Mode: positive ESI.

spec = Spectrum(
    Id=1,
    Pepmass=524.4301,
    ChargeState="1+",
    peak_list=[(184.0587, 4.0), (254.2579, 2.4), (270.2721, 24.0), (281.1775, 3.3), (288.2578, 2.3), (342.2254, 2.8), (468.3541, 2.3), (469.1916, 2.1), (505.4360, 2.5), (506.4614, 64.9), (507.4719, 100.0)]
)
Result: Tentative composition C31H58NO5+. This scan alone may not settle the call. Much of the strong signal is not assigned to this ion. Elutes at 1452 s.

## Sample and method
Organism or sample type: Homo sapiens
Acquired on: LTQ Orbitrap Velos
Preparation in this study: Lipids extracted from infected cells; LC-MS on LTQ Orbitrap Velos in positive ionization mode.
This injection: method: lipidomics, positive ionization, LTQ Orbitrap Velos; strain: 2B4; material: cells; treatment: icSARS-CoV delta ORF6 mutant infection; time: 36 h post-infection; dose: MOI 5
Data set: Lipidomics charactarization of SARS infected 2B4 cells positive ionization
Keywords: proteomics
